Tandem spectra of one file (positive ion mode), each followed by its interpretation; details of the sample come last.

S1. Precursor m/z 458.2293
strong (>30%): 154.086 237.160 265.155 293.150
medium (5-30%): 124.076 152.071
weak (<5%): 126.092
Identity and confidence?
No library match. Tentative formulas, best first: C24H32N3O6+ 0.77. If right, neutral C24H31N3O6, [M+H]+. If C24H32N3O6+: assigned ions: 293.150 C15H21N2O4+, 265.155 C14H21N2O3+, 237.160 C13H21N2O2+, 154.086 C8H12NO2+, 152.071 C8H10NO2+, 126.092 C7H12NO+, 124.076 C7H10NO+. It comes off at 6.2 min.

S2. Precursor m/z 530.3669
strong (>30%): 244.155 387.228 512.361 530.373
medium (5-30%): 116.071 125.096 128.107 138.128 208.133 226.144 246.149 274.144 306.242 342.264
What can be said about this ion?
Ion formula probably C28H52NO8+. It comes off at 6.5 min.
Annotated peaks: m/z 530.373 C28H52NO8+ (precursor); m/z 512.361 C28H50NO7+ (H2O lost); m/z 342.264 C19H36NO4+; m/z 306.242 C19H32NO2+; m/z 274.144 C16H20NO3+; m/z 246.149 C15H20NO2+; m/z 244.155 C12H22NO4+; m/z 226.144 C12H20NO3+; m/z 208.133 C12H18NO2+; m/z 138.128 C9H16N+; m/z 128.107 C7H14NO+; m/z 125.096 C8H13O+; m/z 116.071 C5H10NO2+

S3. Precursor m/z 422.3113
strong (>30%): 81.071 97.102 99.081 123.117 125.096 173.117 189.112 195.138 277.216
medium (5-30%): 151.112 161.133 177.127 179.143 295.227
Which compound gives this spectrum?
Likely the lipid MG 18:1;O3 (C21H40O7, [M+NH4]+). It comes off at 6.3 min.
Annotated peaks: m/z 295.227 C18H31O3+; m/z 277.216 C18H29O2+; m/z 195.138 C12H19O2+; m/z 189.112 C9H17O4+; m/z 179.143 C12H19O+; m/z 177.127 C12H17O+; m/z 173.117 C9H17O3+; m/z 161.133 C12H17+; m/z 151.112 C10H15O+; m/z 125.096 C8H13O+; m/z 123.117 C9H15+; m/z 99.081 C6H11O+; m/z 97.102 C7H13+; m/z 81.071 C6H9+

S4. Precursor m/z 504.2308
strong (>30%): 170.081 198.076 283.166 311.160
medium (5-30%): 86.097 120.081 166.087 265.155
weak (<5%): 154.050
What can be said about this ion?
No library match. No formula scored well. Low-mass fragments fit 120.081 C8H10N+, 86.097 C5H12N+. It comes off at 6.4 min.

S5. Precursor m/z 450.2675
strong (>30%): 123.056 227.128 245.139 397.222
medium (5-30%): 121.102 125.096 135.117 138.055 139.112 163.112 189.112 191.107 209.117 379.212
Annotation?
Ion formula probably C21H40NO9+. It comes off at 6.4 min.
Annotated peaks: m/z 397.222 C21H33O7+ (2 H2O + NH3 lost); m/z 379.212 C21H31O6+ (H9NO3 lost); m/z 245.139 C12H21O5+; m/z 227.128 C12H19O4+; m/z 209.117 C12H17O3+; m/z 191.107 C12H15O2+; m/z 189.112 C9H17O4+; m/z 163.112 C11H15O+; m/z 139.112 C9H15O+; m/z 135.117 C10H15+; m/z 125.096 C8H13O+; m/z 121.102 C9H13+

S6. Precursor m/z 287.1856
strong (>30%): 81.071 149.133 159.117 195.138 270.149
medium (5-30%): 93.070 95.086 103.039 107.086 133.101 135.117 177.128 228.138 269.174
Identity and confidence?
Composition C15H27O5+; not identified further. It comes off at 6.3 min.
Annotated peaks: m/z 269.174 C15H25O4+ (H2O lost); m/z 195.138 C12H19O2+ (C3H8O3 lost); m/z 177.128 C12H17O+; m/z 159.117 C12H15+; m/z 149.133 C11H17+; m/z 135.117 C10H15+; m/z 133.101 C10H13+; m/z 107.086 C8H11+; m/z 103.039 C4H7O3+; m/z 95.086 C7H11+; m/z 93.070 C7H9+; m/z 81.071 C6H9+

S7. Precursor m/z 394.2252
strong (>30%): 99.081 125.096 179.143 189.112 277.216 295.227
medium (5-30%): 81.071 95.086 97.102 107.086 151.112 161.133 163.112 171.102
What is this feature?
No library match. No formula scored well. Low-mass fragments fit 161.133 C12H17+, 125.096 C8H13O+, 107.086 C8H11+, 99.081 C6H11O+, 97.102 C7H13+, 95.086 C7H11+, 81.071 C6H9+. It comes off at 6.5 min.

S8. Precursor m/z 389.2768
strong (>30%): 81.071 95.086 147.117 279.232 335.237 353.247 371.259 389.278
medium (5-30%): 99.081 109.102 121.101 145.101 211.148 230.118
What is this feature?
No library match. No formula scored well. Low-mass fragments fit 147.117 C11H15+, 145.101 C11H13+, 121.101 C9H13+, 109.102 C8H13+, 99.081 C6H11O+, 95.086 C7H11+, 81.071 C6H9+. It comes off at 6.5 min.

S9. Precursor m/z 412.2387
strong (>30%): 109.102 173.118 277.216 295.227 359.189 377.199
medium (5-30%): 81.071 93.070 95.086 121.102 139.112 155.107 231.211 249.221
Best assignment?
C18H38NO7S+; most likely C18H34O7S as [M+NH4]+. No structure assigned. It comes off at 6.1 min.
Annotated peaks: m/z 377.199 C18H33O6S+ (H2O + NH3 lost); m/z 359.189 C18H31O5S+ (2 H2O + NH3 lost); m/z 249.221 C17H29O+; m/z 231.211 C17H27+; m/z 173.118 C9H17O3+; m/z 155.107 C9H15O2+; m/z 139.112 C9H15O+; m/z 121.102 C9H13+; m/z 109.102 C8H13+; m/z 95.086 C7H11+; m/z 93.070 C7H9+; m/z 81.071 C6H9+

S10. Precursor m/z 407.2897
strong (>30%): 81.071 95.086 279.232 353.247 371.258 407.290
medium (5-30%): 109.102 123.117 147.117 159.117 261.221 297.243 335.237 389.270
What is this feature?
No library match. No formula scored well. Low-mass fragments fit 159.117 C12H15+, 147.117 C11H15+, 123.117 C9H15+, 109.102 C8H13+, 95.086 C7H11+, 81.071 C6H9+. It comes off at 6.4 min.

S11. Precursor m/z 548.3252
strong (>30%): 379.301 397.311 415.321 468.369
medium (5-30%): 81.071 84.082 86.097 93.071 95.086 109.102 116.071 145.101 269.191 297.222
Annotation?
Composition C27H50NO8S+; not identified further. It comes off at 6.4 min.

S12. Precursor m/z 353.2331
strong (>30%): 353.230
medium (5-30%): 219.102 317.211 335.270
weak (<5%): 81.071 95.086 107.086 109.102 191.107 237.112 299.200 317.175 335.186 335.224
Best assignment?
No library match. No formula scored well. Precursor loses 2 H2O to 317.211. Low-mass fragments fit 109.102 C8H13+, 107.086 C8H11+, 95.086 C7H11+, 81.071 C6H9+. It comes off at 6.1 min.

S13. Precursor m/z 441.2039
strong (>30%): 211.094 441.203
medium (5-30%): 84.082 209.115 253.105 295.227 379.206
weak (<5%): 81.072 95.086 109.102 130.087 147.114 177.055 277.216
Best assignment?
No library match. No formula scored well. Low-mass fragments fit 130.087 C6H12NO2+, 109.102 C8H13+, 95.086 C7H11+. It comes off at 6.3 min.

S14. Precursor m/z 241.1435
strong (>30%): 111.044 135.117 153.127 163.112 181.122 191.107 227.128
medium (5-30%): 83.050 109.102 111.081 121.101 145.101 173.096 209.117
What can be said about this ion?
C13H21O4+; most likely C13H20O4 as [M+H]+. No structure assigned. It comes off at 6.3 min.
Candidates for C13H20O4 [M+H]+, with the chance of each: methyl 7-(3-hydroxy-5-oxocyclopenten-1-yl)heptanoate, COC(=O)CCCCCCC1=CC(O)CC1=O (0.09); methyl 7-(2,5-dioxocyclopentyl)heptanoate, COC(=O)CCCCCCC1C(=O)CCC1=O (0.09); methyl 7-(2-methyl-5-oxo-2H-furan-4-yl)heptanoate, COC(=O)CCCCCCC1=CC(C)OC1=O (0.04); methyl 7-(4-hydroxy-5-oxocyclopenten-1-yl)heptanoate, COC(=O)CCCCCCC1=CCC(O)C1=O (0.04); none of these (0.74)
Annotated peaks: m/z 227.128 C12H19O4+ (CH2 lost); m/z 209.117 C12H17O3+ (CH4O lost); m/z 191.107 C12H15O2+ (CH6O2 lost); m/z 181.122 C11H17O2+ (C2H4O2 lost); m/z 173.096 C12H13O+ (CH8O3 lost); m/z 163.112 C11H15O+ (C2H6O3 lost); m/z 153.127 C10H17O+ (C3H4O3 lost); m/z 145.101 C11H13+ (C2H8O4 lost); m/z 135.117 C10H15+; m/z 121.101 C9H13+; m/z 111.081 C7H11O+; m/z 111.044 C6H7O2+; m/z 109.102 C8H13+; m/z 83.050 C5H7O+

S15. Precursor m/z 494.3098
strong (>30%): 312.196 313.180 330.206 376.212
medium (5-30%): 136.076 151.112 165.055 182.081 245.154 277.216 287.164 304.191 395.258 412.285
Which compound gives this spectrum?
C27H44NO7+; most likely C27H43NO7 as [M+H]+. No structure assigned. It comes off at 6.2 min.
Annotated peaks: m/z 412.285 C26H38NO3+ (CH6O4 lost); m/z 395.258 C26H35O3+ (CH9NO4 lost); m/z 376.212 C21H30NO5+; m/z 330.206 C20H28NO3+; m/z 304.191 C18H26NO3+; m/z 287.164 C18H23O3+; m/z 277.216 C18H29O2+; m/z 245.154 C16H21O2+; m/z 182.081 C9H12NO3+; m/z 165.055 C9H9O3+; m/z 151.112 C10H15O+; m/z 136.076 C8H10NO+

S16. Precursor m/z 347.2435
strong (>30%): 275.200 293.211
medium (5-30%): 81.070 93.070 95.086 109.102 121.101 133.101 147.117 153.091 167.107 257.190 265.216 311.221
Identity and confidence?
C18H35O6+; most likely C18H34O6 as [M+H]+. No structure assigned. Likely class: Fatty Acyls. It comes off at 6.2 min.
Candidates for C18H34O6 [M+H]+, with the chance of each: Phloionic acid, O=C(O)CCCCCCCC(O)C(O)CCCCCCCC(=O)O (0.30); none of these (0.70)
Annotated peaks: m/z 311.221 C18H31O4+ (2 H2O lost); m/z 293.211 C18H29O3+ (3 H2O lost); m/z 275.200 C18H27O2+ (H8O4 lost); m/z 265.216 C17H29O2+ (CH6O4 lost); m/z 257.190 C18H25O+ (H10O5 lost); m/z 167.107 C10H15O2+; m/z 153.091 C9H13O2+; m/z 147.117 C11H15+; m/z 133.101 C10H13+; m/z 121.101 C9H13+; m/z 109.102 C8H13+; m/z 95.086 C7H11+; m/z 93.070 C7H9+; m/z 81.070 C6H9+

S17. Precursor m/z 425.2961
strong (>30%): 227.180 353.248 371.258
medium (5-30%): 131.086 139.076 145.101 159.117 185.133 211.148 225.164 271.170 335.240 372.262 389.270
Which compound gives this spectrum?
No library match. No formula scored well. Low-mass fragments fit 159.117 C12H15+, 145.101 C11H13+, 131.086 C10H11+. It comes off at 6.4 min.

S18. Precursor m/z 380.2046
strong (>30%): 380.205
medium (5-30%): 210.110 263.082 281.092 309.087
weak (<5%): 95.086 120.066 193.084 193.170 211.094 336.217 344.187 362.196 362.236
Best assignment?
C18H31NNaO6+; most likely C18H31NO6 as [M+Na]+. No structure assigned. It comes off at 6.4 min.

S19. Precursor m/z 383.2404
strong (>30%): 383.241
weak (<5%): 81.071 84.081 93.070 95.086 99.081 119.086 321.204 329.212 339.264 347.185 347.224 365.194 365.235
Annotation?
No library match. No formula scored well. Low-mass fragments fit 119.086 C9H11+, 99.081 C6H11O+, 95.086 C7H11+, 93.070 C7H9+, 84.081 C5H10N+, 81.071 C6H9+. It comes off at 6.4 min.

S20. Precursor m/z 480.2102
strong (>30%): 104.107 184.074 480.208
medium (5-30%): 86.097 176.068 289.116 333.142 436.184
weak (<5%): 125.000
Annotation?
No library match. Tentative formulas, best first: C24H31N3NaO6+ 0.13. Low-mass fragments fit 104.107 C5H14NO+, 86.097 C5H12N+. It comes off at 6.2 min.

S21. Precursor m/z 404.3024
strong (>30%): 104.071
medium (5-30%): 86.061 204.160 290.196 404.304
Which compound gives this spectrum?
Ion formula probably C21H42NO6+. Another ion of the same compound would help confirm this. It comes off at 6.4 min.
Annotated peaks: m/z 404.304 C21H42NO6+ (precursor); m/z 290.196 C14H28NO5+; m/z 204.160 C10H22NO3+; m/z 104.071 C4H10NO2+; m/z 86.061 C4H8NO+

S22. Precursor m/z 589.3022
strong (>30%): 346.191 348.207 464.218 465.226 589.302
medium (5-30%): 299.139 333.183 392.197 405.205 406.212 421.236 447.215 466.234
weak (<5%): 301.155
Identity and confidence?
C33H41N4O6+; most likely C33H40N4O6 as [M+H]+. No structure assigned. Likely class: Tetrapyrroles and derivatives. It comes off at 6.3 min.
Candidates for C33H40N4O6 [M+H]+, with the chance of each: CC=C1C(=CC2=NC(=Cc3[nH]c(CC4NC(=O)C(CC)=C4C)c(C)c3CCC(=O)O)C(CCC(=O)O)=C2C)NC(=O)C1C (in silico) (0.10); none of these (0.90)
Annotated peaks: m/z 589.302 C33H41N4O6+ (precursor); m/z 466.234 C26H32N3O5+; m/z 464.218 C26H30N3O5+; m/z 421.236 C22H33N2O6+; m/z 406.212 C24H28N3O3+; m/z 392.197 C23H26N3O3+; m/z 348.207 C22H26N3O+; m/z 346.191 C22H24N3O+; m/z 333.183 C21H23N3O+•; m/z 301.155 C17H21N2O3+; m/z 299.139 C17H19N2O3+

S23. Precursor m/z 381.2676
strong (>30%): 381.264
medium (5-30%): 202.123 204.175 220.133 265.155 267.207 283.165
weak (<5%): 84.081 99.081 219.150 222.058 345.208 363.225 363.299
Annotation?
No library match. No formula scored well. Low-mass fragments fit 99.081 C6H11O+, 84.081 C5H10N+. It comes off at 6.1 min.

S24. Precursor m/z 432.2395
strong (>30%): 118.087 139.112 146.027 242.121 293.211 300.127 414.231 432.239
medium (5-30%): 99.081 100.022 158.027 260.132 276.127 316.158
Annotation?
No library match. No formula scored well. Low-mass fragments fit 139.112 C9H15O+, 118.087 C5H12NO2+, 99.081 C6H11O+. It comes off at 6.2 min.

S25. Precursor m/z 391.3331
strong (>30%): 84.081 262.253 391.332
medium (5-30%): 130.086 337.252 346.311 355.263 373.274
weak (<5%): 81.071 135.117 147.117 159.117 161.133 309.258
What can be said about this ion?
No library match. Tentative formulas, best first: C24H43N2O2+ 0.18. Low-mass fragments fit 159.117 C12H15+, 135.117 C10H15+, 130.086 C6H12NO2+, 84.081 C5H10N+, 81.071 C6H9+. It comes off at 6.4 min.

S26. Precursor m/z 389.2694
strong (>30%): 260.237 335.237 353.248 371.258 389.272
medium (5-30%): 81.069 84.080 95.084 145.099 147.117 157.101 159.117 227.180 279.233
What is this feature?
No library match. No formula scored well. Precursor loses H2O to 371.258, 2 H2O to 353.248, 3 H2O to 335.237. Low-mass fragments fit 159.117 C12H15+, 157.101 C12H13+, 147.117 C11H15+. It comes off at 6.4 min.

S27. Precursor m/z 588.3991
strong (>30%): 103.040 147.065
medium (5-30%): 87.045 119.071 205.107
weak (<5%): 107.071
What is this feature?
Ion formula probably C27H58NO12+. It comes off at 6.4 min.
Annotated peaks: m/z 205.107 C9H17O5+; m/z 147.065 C6H11O4+; m/z 119.071 C5H11O3+; m/z 107.071 C4H11O3+; m/z 103.040 C4H7O3+; m/z 87.045 C4H7O2+

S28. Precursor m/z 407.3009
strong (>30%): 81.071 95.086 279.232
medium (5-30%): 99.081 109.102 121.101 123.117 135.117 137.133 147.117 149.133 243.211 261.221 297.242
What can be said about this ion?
C21H43O7+; most likely C21H42O7 as [M+H]+. No structure assigned. It comes off at 6.5 min.
Annotated peaks: m/z 297.242 C18H33O3+; m/z 279.232 C18H31O2+; m/z 261.221 C18H29O+; m/z 243.211 C18H27+; m/z 149.133 C11H17+; m/z 147.117 C11H15+; m/z 137.133 C10H17+; m/z 135.117 C10H15+; m/z 123.117 C9H15+; m/z 121.101 C9H13+; m/z 109.102 C8H13+; m/z 99.081 C6H11O+; m/z 95.086 C7H11+; m/z 81.071 C6H9+

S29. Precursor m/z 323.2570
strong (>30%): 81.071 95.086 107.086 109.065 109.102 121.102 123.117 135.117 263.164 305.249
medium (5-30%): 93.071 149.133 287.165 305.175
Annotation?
C20H35O3+; most likely C20H34O3 as [M+H]+. No structure assigned. It comes off at 6.5 min.
Annotated peaks: m/z 305.249 C20H33O2+ (H2O lost); m/z 149.133 C11H17+; m/z 135.117 C10H15+; m/z 123.117 C9H15+; m/z 121.102 C9H13+; m/z 109.102 C8H13+; m/z 109.065 C7H9O+; m/z 107.086 C8H11+; m/z 95.086 C7H11+; m/z 93.071 C7H9+; m/z 81.071 C6H9+

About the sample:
Species: Mus musculus
Instrument: Q Exactive
Preparation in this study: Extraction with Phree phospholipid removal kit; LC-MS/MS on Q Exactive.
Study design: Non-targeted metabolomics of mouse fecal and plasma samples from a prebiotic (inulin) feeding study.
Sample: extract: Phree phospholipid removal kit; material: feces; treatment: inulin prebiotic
Dataset: Plasma and Fecal Samples
